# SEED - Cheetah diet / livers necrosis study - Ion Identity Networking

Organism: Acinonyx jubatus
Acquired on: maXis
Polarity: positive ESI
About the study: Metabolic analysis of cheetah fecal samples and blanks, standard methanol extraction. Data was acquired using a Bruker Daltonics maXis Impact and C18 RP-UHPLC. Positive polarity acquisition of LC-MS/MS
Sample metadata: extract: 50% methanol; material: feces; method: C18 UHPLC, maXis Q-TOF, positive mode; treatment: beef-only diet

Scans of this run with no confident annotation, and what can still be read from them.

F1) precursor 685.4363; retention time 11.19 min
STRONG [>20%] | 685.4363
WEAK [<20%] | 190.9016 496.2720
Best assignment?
Tentative composition C42H63NaO4P+. Another ion of the same compound would help confirm this.

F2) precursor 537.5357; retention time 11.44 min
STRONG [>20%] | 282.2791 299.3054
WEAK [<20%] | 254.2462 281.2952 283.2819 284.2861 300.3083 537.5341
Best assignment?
[M+H]+ of C34H68N2O2; a weak lead is N-[2-(hexadecanoylamino)ethyl]hexadecanamide, CCCCCCCCCCCCCCCC(=O)NCCNC(=O)CCCCCCCCCCCCCCC or something close to it. Class: Fatty Acyls.
Ranked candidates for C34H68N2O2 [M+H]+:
N-[2-(hexadecanoylamino)ethyl]hexadecanamide, CCCCCCCCCCCCCCCC(=O)NCCNC(=O)CCCCCCCCCCCCCCC 68%
something else 32%
Peak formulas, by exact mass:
281.2952 C18H37N2+
282.2791 C18H36NO+
299.3054 C18H39N2O+
537.5341 C34H69N2O2+ precursor

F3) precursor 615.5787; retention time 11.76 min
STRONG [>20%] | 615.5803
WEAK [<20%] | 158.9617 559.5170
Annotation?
Likely inorganic or metal-containing ion. A better scan would help confirm this.

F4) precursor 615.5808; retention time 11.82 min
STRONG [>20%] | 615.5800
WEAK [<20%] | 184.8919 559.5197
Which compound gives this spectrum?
Likely inorganic or metal-containing ion. A better scan would help confirm this.

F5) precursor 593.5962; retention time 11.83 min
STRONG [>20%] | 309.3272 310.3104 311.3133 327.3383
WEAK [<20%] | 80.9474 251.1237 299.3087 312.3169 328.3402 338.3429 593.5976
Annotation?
Tentative composition C38H77N2O2+. This spectrum alone may not be enough to confirm it.
Ranked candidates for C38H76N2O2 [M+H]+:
CCCCCCCCCCCCCCCCCC(=O)NCCNC(=O)CCCCCCCCCCCCCCCCC 32%
something else 68%
Peak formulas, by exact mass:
309.3272 C20H41N2+
310.3104 C20H40NO+
593.5976 C38H77N2O2+ precursor

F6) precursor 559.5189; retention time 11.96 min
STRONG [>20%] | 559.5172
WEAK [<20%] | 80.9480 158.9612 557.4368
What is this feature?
Likely inorganic or metal-containing ion.

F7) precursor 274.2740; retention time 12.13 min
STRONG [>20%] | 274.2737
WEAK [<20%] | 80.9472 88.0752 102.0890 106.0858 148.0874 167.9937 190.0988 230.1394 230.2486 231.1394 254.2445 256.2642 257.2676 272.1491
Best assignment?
[M+H]+ of C16H35NO2; a weak lead is Lauryldiethanolamine, CCCCCCCCCCCCN(CCO)CCO or something close to it.

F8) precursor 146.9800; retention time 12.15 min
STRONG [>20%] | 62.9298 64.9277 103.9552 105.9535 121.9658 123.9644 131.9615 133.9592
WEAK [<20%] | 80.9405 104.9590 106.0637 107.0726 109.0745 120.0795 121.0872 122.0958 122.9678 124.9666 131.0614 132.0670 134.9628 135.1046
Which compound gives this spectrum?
Likely inorganic or metal-containing ion.

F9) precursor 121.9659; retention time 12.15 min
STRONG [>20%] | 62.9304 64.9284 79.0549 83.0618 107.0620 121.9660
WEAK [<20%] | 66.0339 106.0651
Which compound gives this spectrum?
Likely inorganic or metal-containing ion. A better scan would help confirm this.

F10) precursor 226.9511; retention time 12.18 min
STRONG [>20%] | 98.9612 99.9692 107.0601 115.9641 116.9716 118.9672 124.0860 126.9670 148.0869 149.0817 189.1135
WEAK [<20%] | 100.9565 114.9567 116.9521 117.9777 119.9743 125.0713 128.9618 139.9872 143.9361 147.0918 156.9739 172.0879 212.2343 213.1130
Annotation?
Likely inorganic or metal-containing ion. A better scan would help confirm this.

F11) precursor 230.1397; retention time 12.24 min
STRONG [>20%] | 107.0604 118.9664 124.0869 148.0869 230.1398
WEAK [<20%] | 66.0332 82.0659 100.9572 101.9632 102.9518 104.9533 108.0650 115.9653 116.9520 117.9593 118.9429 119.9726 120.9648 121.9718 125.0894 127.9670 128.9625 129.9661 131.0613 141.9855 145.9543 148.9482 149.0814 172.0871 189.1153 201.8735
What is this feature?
Tentative composition C12H16N5+. A better scan would help confirm this.
Peak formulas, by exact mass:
66.0332 C4H4N+
82.0659 C5H8N+
107.0604 C6H7N2+
124.0869 C6H10N3+
148.0869 C8H10N3+
149.0814 C7H9N4+
172.0871 C10H10N3+
230.1398 C12H16N5+ precursor

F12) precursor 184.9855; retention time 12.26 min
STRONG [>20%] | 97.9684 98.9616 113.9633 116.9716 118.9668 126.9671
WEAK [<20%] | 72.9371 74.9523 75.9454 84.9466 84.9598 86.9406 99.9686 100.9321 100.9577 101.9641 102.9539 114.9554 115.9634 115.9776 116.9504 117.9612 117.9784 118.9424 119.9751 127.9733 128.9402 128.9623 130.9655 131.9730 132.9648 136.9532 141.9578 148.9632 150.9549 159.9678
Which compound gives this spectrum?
Likely inorganic or metal-containing ion.

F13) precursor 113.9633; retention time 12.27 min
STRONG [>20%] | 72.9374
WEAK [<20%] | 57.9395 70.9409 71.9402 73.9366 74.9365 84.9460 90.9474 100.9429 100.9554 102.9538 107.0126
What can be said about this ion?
Likely inorganic or metal-containing ion.

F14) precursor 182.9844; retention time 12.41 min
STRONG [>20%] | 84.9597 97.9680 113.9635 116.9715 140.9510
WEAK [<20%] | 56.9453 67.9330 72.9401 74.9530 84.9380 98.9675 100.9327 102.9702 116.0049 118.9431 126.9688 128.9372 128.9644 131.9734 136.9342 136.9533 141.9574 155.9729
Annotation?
Likely inorganic or metal-containing ion.

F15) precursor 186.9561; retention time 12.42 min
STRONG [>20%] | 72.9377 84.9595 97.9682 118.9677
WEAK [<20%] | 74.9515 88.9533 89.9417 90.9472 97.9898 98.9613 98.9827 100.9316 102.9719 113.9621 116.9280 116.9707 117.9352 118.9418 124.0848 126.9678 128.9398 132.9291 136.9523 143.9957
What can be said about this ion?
Likely inorganic or metal-containing ion.
